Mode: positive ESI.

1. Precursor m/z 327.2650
226.217 100 C14H28NO+ (C4H7NO2 lost)
149.060 16 C9H9O2+ (C9H26N2O lost)
327.265 15 C18H35N2O3+ precursor
105.034 13 C7H5O+
128.071 5 C6H10NO2+ (C12H25NO lost)
299.270 4 C17H35N2O2+ (CO lost)
Interpretation: C18H35N2O3+; most likely C18H34N2O3 as [M+H]+. No structure assigned. RT 4.9 min.

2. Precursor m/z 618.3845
227.128 100 C12H19O4+
125.096 54 C8H13O+
413.254 35 C22H37O7+
97.101 33 C7H13+
189.112 33 C9H17O4+
397.221 28
123.117 25 C9H15+
81.070 17 C6H9+
171.102 16 C9H15O3+
415.233 16 C21H35O8+
187.133 10 C10H19O3+
67.055 10 C5H7+
133.101 10 C10H13+
107.086 9 C8H11+
93.070 9 C7H9+
91.891 9
83.086 8 C6H11+
245.138 8 C12H21O5+
Interpretation: Best ion formula, uncertain: C31H56NO11+. RT 5.1 min.

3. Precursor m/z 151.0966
89.060 100 C4H9O2+ (piece *CCOCCO)
93.070 24
123.081 14
107.086 13
81.070 13
95.086 13
128.019 11
133.101 9
95.049 9
105.070 8
109.065 8
109.101 7
69.034 6 C4H5O+ (C2H10O3 lost)
100.024 5
106.918 5
Interpretation: Likely Triethylene glycol, OCCOCCOCCO (C6H14O4, [M+H]+). Likely class: Organooxygen compounds. RT 5.1 min.
Candidates for C6H14O4 [M+H]+, with the chance of each: 0.77 Triethylene glycol, OCCOCCOCCO | 0.23 none of these

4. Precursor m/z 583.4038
89.060 100 C4H9O2+
227.201 54 C14H27O2+
133.086 43 C6H13O3+
57.070 28 C4H9+
71.086 22 C5H11+
85.101 18 C6H13+
87.044 9 C4H7O2+
177.113 5 C8H17O4+
73.065 5 C4H9O+
117.091 4 C6H13O2+
97.102 4 C7H13+
Interpretation: Best ion formula, uncertain: C29H59O11+. Another ion of the same compound would help confirm this. RT 5.3 min.

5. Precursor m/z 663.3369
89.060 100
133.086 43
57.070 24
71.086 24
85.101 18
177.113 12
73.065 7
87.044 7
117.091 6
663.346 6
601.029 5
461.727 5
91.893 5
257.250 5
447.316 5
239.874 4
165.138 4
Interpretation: Small ions: 133.086 C6H13O3+, 117.091 C6H13O2+, 89.060 C4H9O2+, 87.044 C4H7O2+, 85.101 C6H13+, 73.065 C4H9O+, 71.086 C5H11+. Often a marker: 133.086 (polyethylene glycol unit), 89.060 (polyethylene glycol unit); isomers are possible. Formula candidates: C35H51O12+ (score 0.17, explains 65%). RT 5.3 min.

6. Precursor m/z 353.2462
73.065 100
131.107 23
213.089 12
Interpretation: Small ions: 131.107 C7H15O2+, 73.065 C4H9O+. RT 5.7 min.

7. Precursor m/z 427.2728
89.060 100 C4H9O2+
151.097 62 C6H15O4+
71.086 27 C5H11+
133.086 26 C6H13O3+
57.070 20 C4H9+
85.101 19 C6H13+
347.317 13 C20H43O4+ (SO3 lost)
83.086 7 C6H11+
107.070 6 C4H11O3+
111.117 6 C8H15+
81.070 6 C6H9+
95.086 5 C7H11+
324.324 5
Interpretation: Tentatively 2-[2-(2-tetradecoxyethoxy)ethoxy]ethyl hydrogen sulfate, CCCCCCCCCCCCCCOCCOCCOCCOS(=O)(=O)O or a related isomer (C20H42O7S, [M+H]+). Likely class: Organic sulfuric acids and derivatives. RT 5.8 min.
Candidates for C20H42O7S [M+H]+, with the chance of each: 0.62 2-[2-(2-tetradecoxyethoxy)ethoxy]ethyl hydrogen sulfate, CCCCCCCCCCCCCCOCCOCCOCCOS(=O)(=O)O | 0.38 none of these

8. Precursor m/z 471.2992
89.060 100 C4H9O2+
133.086 40 C6H13O3+
195.123 30 C8H19O5+
57.070 29 C4H9+
71.086 24 C5H11+
391.342 22 C22H47O5+ (SO3 lost)
85.101 17 C6H13+
177.112 9 C8H17O4+
107.070 5 C4H11O3+
314.035 5
Interpretation: C22H47O8S+; most likely C22H46O8S as [M+H]+. No structure assigned. RT 5.9 min.
Candidates for C22H46O8S [M+H]+, with the chance of each: 0.49 CCCCCCCCCCCCCCOCCOCCOCCOCCOS(=O)(=O)O | 0.51 none of these

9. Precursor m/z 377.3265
89.060 100
71.086 68 C5H11+
57.070 66 C4H9+
85.102 40 C6H13+
195.123 35 C8H19O5+ (C13H26 lost)
133.086 34
314.057 10
177.112 10
107.070 8 C4H11O3+
377.328 7 C21H45O5+ precursor
314.026 6
99.117 6 C7H15+
278.843 5
75.093 5
56.892 4
Interpretation: Tentatively 2-[2-[2-(2-tridecoxyethoxy)ethoxy]ethoxy]ethanol, CCCCCCCCCCCCCOCCOCCOCCOCCO or a related isomer (C21H44O5, [M+H]+). Likely class: Organooxygen compounds. RT 5.9 min.
Candidates for C21H44O5 [M+H]+, with the chance of each: 0.58 2-[2-[2-(2-tridecoxyethoxy)ethoxy]ethoxy]ethanol, CCCCCCCCCCCCCOCCOCCOCCOCCO | 0.42 none of these

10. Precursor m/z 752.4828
89.060 100 C4H9O2+
133.086 49 C6H13O3+
57.070 23 C4H9+
71.086 17 C5H11+
177.113 14 C8H17O4+
85.102 13 C6H13+
91.892 8
87.044 7 C4H7O2+
73.065 6 C4H9O+
285.279 5 C18H37O2+
111.117 4 C8H15+
117.092 4 C6H13O2+
Interpretation: Tentatively CCCCCCCCCCCCCCOCCOCCOCCOCCOCCOCCOCCOCCOCCOCCOS(=O)(=O)O or a related isomer (C34H70O14S, [M+NH4]+). Likely class: Organic sulfuric acids and derivatives. RT 6.0 min.
Candidates for C34H70O14S [M+NH4]+, with the chance of each: 0.64 CCCCCCCCCCCCCCOCCOCCOCCOCCOCCOCCOCCOCCOCCOCCOS(=O)(=O)O | 0.36 none of these

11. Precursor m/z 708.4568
89.060 100 C4H9O2+
133.086 38 C6H13O3+
71.086 26 C5H11+
57.070 20 C4H9+
85.101 15 C6H13+
177.113 11 C8H17O4+
314.055 9 C9H16NO9S+
97.101 7 C7H13+
87.044 7 C4H7O2+
285.279 5 C18H37O2+
73.065 5 C4H9O+
296.828 5
314.023 5
69.070 5 C5H9+
645.305 4
117.091 4 C6H13O2+
283.714 4
Interpretation: Tentatively CCCCCCCCCCCCCCOCCOCCOCCOCCOCCOCCOCCOCCOCCOS(=O)(=O)O or a related isomer (C32H66O13S, [M+NH4]+). Likely class: Organic sulfuric acids and derivatives. RT 6.0 min.
Candidates for C32H66O13S [M+NH4]+, with the chance of each: 0.52 CCCCCCCCCCCCCCOCCOCCOCCOCCOCCOCCOCCOCCOCCOS(=O)(=O)O | 0.48 none of these

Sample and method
Sample origin: Homo sapiens
Mass spectrometer: Q Exactive
Material: skin swab
Study: Pharm vs Control Skin study
Keywords: Skin, Metabolomics, Drugs
